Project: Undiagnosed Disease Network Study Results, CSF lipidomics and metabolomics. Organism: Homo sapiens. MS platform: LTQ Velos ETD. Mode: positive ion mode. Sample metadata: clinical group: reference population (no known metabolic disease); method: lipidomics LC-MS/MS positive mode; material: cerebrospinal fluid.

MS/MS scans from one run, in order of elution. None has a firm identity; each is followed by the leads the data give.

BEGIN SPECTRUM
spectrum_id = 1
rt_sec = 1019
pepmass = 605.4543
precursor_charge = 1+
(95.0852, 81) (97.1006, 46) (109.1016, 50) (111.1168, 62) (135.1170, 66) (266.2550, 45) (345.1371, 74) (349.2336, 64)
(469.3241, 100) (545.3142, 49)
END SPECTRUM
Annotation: Best ion formula, uncertain: C40H61O4+.

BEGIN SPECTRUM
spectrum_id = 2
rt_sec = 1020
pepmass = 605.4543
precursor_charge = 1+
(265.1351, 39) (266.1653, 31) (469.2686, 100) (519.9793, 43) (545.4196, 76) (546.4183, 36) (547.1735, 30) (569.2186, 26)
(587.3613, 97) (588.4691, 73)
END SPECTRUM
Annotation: Best ion formula, uncertain: C40H61O4+. This scan alone may not settle the call.

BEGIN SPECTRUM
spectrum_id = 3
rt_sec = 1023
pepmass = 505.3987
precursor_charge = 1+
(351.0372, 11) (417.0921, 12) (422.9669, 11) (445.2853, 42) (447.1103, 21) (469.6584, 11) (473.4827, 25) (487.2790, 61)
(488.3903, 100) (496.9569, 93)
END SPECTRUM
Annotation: Best ion formula, uncertain: C30H53N2O4+. This scan alone may not settle the call. Much of the strong signal is not assigned to this ion.

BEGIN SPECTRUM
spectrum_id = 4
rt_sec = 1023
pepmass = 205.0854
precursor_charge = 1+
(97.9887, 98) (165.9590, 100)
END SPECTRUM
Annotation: Best ion formula, uncertain: C12H13O3+. This scan alone may not settle the call.

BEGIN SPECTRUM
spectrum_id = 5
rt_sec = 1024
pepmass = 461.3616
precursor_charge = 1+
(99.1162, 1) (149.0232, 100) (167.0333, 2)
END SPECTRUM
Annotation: Tentatively 1-O-decyl 2-O-(9-methyldecyl) benzene-1,2-dicarboxylate, CCCCCCCCCCOC(=O)c1ccccc1C(=O)OCCCCCCCCC(C)C or a related isomer (C29H48O4, [M+H]+). Likely class: Benzene and substituted derivatives.
Fragment ions: 149.0232 C8H5O3+
Candidates for C29H48O4 [M+H]+, with the chance of each: 25% 1-O-decyl 2-O-undecyl benzene-1,2-dicarboxylate, CCCCCCCCCCCOC(=O)c1ccccc1C(=O)OCCCCCCCCCC | 4% CCCCCCCCCCCCCCOC(=O)c1ccccc1C(=O)OC(C(C)C)C(C)C | 3% 2-O-heptan-2-yl 1-O-tetradecyl benzene-1,2-dicarboxylate, CCCCCCCCCCCCCCOC(=O)c1ccccc1C(=O)OC(C)CCCCC | 3% 1-O-decyl 2-O-(9-methyldecyl) benzene-1,2-dicarboxylate, CCCCCCCCCCOC(=O)c1ccccc1C(=O)OCCCCCCCCC(C)C | 65% other

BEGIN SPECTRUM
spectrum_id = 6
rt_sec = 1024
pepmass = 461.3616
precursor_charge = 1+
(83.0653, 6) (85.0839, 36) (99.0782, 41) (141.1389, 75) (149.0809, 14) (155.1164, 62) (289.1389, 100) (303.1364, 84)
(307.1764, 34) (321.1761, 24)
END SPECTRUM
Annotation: Ion formula C29H49O4+; adduct and structure open. This scan alone may not settle the call. Much of the strong signal is not assigned to this ion.

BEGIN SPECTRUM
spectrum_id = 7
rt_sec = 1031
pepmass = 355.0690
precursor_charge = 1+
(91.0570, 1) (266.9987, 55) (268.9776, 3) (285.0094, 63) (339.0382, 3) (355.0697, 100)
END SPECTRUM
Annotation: Reads as siloxane background ion.

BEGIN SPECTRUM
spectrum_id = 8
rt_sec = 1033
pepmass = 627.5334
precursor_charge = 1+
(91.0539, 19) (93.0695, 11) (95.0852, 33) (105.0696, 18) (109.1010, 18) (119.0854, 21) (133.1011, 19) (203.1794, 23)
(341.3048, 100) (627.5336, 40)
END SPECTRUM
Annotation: Best ion formula, uncertain: C41H71O4+.
Fragment ions: 91.0539 C7H7+ | 93.0695 C7H9+ | 95.0852 C7H11+ | 105.0696 C8H9+ | 109.1010 C8H13+ | 119.0854 C9H11+ | 133.1011 C10H13+ | 203.1794 C15H23+ | 341.3048 C21H41O3+ | 627.5336 precursor

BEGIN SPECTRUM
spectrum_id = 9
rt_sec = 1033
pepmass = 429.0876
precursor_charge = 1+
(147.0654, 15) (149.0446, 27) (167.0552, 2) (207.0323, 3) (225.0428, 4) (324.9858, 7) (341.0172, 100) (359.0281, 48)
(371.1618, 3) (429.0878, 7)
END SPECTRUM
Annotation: Reads as siloxane background ion.

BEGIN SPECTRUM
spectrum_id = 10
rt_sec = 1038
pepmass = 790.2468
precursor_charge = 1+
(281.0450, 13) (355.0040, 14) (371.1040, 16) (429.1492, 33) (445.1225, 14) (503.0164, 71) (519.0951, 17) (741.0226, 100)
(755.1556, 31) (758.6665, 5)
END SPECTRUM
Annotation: Reads as siloxane background ion. This scan alone may not settle the call.

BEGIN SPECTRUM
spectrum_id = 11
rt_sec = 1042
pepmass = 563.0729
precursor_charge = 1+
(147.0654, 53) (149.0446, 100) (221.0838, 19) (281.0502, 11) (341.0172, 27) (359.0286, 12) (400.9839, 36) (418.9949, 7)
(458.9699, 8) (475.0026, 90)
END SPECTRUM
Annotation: Reads as siloxane background ion.

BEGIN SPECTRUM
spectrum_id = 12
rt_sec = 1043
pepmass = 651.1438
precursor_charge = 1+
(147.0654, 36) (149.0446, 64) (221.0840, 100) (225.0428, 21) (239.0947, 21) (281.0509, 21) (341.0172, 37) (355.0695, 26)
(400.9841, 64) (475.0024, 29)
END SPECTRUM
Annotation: Low-mass fragments fit 149.0446 C5H9O5+, 147.0654 C6H11O4+.

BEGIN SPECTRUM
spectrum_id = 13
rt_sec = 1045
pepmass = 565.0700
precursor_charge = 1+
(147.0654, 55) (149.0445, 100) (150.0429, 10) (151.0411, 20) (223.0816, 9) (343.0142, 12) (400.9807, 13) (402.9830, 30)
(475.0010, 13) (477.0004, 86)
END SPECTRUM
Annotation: Reads as siloxane background ion.

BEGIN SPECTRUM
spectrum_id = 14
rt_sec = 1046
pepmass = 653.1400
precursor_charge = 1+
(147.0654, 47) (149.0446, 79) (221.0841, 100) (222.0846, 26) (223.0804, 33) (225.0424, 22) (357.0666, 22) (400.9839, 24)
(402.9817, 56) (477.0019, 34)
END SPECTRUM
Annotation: Low-mass fragments fit 149.0446 C5H9O5+, 147.0654 C6H11O4+.

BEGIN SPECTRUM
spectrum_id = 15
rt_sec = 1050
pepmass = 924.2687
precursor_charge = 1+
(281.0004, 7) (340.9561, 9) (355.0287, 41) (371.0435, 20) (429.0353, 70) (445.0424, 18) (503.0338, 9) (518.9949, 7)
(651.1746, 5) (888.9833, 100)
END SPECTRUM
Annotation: Reads as siloxane background ion. This scan alone may not settle the call.

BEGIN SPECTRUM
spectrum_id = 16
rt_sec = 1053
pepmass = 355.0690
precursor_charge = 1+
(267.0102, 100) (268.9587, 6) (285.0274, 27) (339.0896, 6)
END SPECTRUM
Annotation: Reads as siloxane background ion. This scan alone may not settle the call.

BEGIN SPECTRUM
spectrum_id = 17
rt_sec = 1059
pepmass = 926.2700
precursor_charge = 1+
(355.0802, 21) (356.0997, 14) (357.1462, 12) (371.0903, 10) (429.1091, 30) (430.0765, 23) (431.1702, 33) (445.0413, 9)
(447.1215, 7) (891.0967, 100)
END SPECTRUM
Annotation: Reads as siloxane background ion. This scan alone may not settle the call.

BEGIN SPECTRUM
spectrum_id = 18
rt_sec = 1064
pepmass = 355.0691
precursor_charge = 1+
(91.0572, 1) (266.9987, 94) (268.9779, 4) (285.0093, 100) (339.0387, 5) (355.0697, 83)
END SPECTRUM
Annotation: Reads as siloxane background ion.

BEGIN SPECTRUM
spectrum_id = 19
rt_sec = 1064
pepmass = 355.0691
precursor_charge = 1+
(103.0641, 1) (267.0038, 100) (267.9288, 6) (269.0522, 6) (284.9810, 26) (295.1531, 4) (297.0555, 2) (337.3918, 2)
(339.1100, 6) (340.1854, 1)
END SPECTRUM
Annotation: Reads as siloxane background ion. This scan alone may not settle the call.

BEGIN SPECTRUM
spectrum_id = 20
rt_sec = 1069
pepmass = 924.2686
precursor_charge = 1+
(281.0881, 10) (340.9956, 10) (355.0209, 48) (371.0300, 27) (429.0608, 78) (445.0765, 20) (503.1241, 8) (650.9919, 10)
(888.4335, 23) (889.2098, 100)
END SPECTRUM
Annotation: Reads as siloxane background ion. This scan alone may not settle the call.

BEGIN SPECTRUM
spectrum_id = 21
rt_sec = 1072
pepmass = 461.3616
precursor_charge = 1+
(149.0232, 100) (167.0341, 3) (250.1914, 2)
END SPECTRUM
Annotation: Best ion formula, uncertain: C29H49O4+.
Fragment ions: 149.0232 C8H5O3+

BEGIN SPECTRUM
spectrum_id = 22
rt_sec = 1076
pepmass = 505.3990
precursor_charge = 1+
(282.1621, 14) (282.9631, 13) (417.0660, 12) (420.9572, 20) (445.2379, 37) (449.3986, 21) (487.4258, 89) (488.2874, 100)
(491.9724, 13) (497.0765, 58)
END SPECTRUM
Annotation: Best ion formula, uncertain: C30H53N2O4+. This scan alone may not settle the call. Much of the strong signal is not assigned to this ion.

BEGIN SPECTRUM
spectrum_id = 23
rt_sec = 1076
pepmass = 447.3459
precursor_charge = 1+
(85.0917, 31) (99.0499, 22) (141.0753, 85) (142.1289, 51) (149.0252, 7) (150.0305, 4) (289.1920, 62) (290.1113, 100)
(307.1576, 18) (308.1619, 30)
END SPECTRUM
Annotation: Best ion formula, uncertain: C28H47O4+. This scan alone may not settle the call. Much of the strong signal is not assigned to this ion.

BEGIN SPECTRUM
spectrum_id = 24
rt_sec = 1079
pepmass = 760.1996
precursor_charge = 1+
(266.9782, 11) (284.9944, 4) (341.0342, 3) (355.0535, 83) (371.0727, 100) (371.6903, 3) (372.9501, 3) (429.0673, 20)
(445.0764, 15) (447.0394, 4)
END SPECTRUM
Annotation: Reads as siloxane background ion. This scan alone may not settle the call.

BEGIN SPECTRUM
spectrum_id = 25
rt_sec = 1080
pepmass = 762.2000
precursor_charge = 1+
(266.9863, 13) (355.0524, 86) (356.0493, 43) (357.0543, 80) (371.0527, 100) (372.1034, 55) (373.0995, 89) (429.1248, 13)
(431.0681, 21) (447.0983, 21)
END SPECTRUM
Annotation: Reads as siloxane background ion. This scan alone may not settle the call.

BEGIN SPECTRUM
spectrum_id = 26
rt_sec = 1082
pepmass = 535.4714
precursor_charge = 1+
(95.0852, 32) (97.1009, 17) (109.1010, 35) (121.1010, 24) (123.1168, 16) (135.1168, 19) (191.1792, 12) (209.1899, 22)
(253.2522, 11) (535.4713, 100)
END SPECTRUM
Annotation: Best ion formula, uncertain: C34H63O4+.
Fragment ions: 95.0852 C7H11+ | 97.1009 C7H13+ | 109.1010 C8H13+ | 121.1010 C9H13+ | 123.1168 C9H15+ | 135.1168 C10H15+ | 191.1792 C14H23+ | 209.1899 C14H25O+ | 253.2522 C17H33O+ | 535.4713 precursor

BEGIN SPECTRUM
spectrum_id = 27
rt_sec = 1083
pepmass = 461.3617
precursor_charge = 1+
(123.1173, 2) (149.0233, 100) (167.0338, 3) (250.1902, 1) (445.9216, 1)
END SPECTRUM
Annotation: C29H49O4+; most likely C29H48O4 as [M+H]+. No structure assigned.
Fragment ions: 149.0233 C8H5O3+
Candidates for C29H48O4 [M+H]+, with the chance of each: 18% 1-O-decyl 2-O-undecyl benzene-1,2-dicarboxylate, CCCCCCCCCCCOC(=O)c1ccccc1C(=O)OCCCCCCCCCC | 13% 2-henicosoxycarbonylbenzoic acid, CCCCCCCCCCCCCCCCCCCCCOC(=O)c1ccccc1C(=O)O | 69% other

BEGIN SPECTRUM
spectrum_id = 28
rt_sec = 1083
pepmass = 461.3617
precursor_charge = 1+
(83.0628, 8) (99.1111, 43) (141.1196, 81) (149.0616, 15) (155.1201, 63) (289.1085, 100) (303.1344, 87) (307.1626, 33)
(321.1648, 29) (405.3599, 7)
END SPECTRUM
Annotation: Ion formula C29H49O4+; adduct and structure open. This scan alone may not settle the call. Much of the strong signal is not assigned to this ion.

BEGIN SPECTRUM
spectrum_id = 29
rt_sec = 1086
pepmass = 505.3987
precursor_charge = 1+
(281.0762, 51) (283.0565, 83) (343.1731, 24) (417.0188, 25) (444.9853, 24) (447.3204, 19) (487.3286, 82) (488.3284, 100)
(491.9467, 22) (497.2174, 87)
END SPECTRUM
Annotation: Best ion formula, uncertain: C30H53N2O4+. This scan alone may not settle the call. Much of the strong signal is not assigned to this ion.

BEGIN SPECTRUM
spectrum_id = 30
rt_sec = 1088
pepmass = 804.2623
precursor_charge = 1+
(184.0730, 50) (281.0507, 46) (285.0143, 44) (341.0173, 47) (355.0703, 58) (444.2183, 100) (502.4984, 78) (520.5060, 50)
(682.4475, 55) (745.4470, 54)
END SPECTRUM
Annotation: Unknown.
